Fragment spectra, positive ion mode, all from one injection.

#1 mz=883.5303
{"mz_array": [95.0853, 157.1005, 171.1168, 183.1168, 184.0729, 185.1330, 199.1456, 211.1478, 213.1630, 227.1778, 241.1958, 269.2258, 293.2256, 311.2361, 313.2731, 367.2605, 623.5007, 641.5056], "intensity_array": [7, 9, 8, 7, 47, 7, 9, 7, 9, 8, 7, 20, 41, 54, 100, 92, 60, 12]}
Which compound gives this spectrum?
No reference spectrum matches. Formula: undetermined. Low-mass fragments fit 171.1168 C13H15+, 157.1005 C12H13+, 95.0853 C7H11+. RT 1449 s.

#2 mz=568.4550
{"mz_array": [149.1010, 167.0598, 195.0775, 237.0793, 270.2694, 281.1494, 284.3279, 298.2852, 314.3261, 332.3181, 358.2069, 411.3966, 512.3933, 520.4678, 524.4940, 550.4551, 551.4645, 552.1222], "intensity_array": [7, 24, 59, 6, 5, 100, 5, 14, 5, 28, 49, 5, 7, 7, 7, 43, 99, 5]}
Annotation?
Tentative composition C33H62NO6+. A better scan would help confirm this. Much of the strong signal is not assigned to this ion. RT 1453 s.

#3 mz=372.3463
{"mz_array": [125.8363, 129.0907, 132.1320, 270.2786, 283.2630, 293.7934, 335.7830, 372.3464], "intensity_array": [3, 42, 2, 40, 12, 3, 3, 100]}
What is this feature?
Tentative composition C22H46NO3+. RT 1484 s.
Peaks: m/z 372.3464 C22H46NO3+ precursor; m/z 283.2630 C18H35O2+ (C4H11NO lost); m/z 270.2786 C17H36NO+; m/z 129.0907 C7H13O2+

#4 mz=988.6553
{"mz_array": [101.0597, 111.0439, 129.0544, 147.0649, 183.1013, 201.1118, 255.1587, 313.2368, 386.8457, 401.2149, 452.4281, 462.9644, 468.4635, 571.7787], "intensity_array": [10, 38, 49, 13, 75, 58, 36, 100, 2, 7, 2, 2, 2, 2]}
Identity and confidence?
Tentative composition C52H94NO16+. RT 1498 s.
Peaks: m/z 401.2149 C20H33O8+; m/z 313.2368 C18H33O4+; m/z 255.1587 C14H23O4+; m/z 201.1118 C10H17O4+; m/z 183.1013 C10H15O3+; m/z 147.0649 C6H11O4+; m/z 129.0544 C6H9O3+; m/z 111.0439 C6H7O2+; m/z 101.0597 C5H9O2+

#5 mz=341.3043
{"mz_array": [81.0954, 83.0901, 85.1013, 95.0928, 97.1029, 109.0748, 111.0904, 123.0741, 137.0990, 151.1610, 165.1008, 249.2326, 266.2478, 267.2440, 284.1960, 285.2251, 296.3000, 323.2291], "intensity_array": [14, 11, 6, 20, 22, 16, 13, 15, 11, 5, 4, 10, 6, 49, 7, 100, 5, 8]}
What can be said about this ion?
Ion formula C21H41O3+; adduct and structure open. A better scan would help confirm this. Much of the strong signal is not assigned to this ion. RT 1525 s.

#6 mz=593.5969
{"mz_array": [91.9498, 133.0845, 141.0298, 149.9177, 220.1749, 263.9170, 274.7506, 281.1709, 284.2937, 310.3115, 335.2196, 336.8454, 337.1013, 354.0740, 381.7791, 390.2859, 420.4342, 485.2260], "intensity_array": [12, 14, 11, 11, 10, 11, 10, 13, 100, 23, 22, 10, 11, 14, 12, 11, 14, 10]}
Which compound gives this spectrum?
Tentative composition C38H77N2O2+. RT 1526 s.

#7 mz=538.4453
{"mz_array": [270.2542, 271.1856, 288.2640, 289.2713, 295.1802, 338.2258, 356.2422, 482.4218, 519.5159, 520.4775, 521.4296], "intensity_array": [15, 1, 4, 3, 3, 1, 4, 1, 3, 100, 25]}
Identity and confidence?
Tentative composition C32H60NO5+. A better scan would help confirm this. RT 1547 s.

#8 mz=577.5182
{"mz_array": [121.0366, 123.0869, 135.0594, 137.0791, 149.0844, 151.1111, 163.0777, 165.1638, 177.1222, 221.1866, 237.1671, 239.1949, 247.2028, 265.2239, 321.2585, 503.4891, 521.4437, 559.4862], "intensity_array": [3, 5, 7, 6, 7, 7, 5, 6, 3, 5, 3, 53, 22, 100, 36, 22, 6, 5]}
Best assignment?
Ion formula C37H69O4+; adduct and structure open. A better scan would help confirm this. Much of the strong signal is not assigned to this ion. RT 1551 s.

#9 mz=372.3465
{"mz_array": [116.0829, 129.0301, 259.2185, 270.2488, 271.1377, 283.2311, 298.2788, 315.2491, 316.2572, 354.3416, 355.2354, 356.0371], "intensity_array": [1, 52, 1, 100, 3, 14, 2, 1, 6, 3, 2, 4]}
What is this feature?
Tentative composition C22H46NO3+. A better scan would help confirm this. Much of the strong signal is not assigned to this ion. RT 1556 s.

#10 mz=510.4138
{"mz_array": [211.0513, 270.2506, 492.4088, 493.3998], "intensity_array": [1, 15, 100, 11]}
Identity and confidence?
Tentative composition C30H56NO5+. RT 1570 s.

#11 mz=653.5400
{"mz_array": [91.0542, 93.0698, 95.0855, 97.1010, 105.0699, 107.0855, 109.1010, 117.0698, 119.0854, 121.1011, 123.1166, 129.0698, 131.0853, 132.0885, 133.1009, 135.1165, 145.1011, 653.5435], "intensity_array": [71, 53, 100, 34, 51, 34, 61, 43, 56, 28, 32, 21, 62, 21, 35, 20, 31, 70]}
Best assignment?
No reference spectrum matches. Formula candidates: C43H74O2P+ (93% of fragment height). Low-mass fragments fit 145.1011 C11H13+, 135.1165 C10H15+, 133.1009 C10H13+, 131.0853 C10H11+, 129.0698 C10H9+, 123.1166 C9H15+, 121.1011 C9H13+, 119.0854 C9H11+, 117.0698 C9H9+, 109.1010 C8H13+, 107.0855 C8H11+, 105.0699 C8H9+, 97.1010 C7H13+, 95.0855 C7H11+, 93.0698 C7H9+, 91.0542 C7H7+. RT 1571 s.

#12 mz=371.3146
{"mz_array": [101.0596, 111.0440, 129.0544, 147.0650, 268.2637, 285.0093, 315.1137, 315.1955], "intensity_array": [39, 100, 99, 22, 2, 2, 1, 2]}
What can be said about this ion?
Likely Di(2-ethylhexyl) adipate, CCCCC(CC)COC(=O)CCCCC(=O)OCC(CC)CCCC (C22H42O4, [M+H]+). Class: Fatty Acyls. RT 1580 s.
Candidates for C22H42O4 [M+H]+, with the chance of each: 0.76 Di(2-ethylhexyl) adipate, CCCCC(CC)COC(=O)CCCCC(=O)OCC(CC)CCCC; 0.07 Dioctyl adipate, CCCCCCCCOC(=O)CCCCC(=O)OCCCCCCCC; 0.17 none of these
Peaks: m/z 147.0650 C6H11O4+; m/z 129.0544 C6H9O3+; m/z 111.0440 C6H7O2+; m/z 101.0596 C5H9O2+

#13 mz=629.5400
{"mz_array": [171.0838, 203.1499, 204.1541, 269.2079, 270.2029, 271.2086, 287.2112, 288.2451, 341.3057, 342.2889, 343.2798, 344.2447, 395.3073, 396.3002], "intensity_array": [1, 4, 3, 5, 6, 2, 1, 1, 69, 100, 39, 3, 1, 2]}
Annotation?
Tentative composition C41H71O4+. What was isolated is the M+2 isotope of that ion. RT 1590 s.

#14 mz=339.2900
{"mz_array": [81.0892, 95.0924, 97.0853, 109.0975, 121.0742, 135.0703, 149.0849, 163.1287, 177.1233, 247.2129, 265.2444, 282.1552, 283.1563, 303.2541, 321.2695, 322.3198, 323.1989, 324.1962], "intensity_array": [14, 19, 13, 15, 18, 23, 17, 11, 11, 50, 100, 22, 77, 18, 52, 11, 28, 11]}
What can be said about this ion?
Tentative composition C21H39O3+. A better scan would help confirm this. Much of the strong signal is not assigned to this ion. RT 1598 s.

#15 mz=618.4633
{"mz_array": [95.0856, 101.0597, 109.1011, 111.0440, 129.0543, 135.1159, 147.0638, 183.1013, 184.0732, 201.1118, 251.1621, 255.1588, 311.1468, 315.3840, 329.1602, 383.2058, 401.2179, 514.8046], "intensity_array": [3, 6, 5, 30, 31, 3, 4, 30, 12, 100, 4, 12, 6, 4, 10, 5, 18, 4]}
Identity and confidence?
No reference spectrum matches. Formula: undetermined. Low-mass fragments fit 129.0543 C6H9O3+, 111.0440 C6H7O2+, 109.1011 C8H13+, 101.0597 C5H9O2+. RT 1616 s.

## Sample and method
Species: Homo sapiens
Acquired on: LTQ Orbitrap Velos
Study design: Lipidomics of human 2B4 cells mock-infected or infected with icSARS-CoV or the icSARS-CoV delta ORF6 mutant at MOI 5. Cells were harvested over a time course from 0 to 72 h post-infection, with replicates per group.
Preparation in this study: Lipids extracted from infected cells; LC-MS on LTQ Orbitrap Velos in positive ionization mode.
This injection: method: lipidomics, positive ionization, LTQ Orbitrap Velos; dose: MOI 5; material: cells; treatment: mock infection; strain: 2B4; time: 0 h post-infection
Title: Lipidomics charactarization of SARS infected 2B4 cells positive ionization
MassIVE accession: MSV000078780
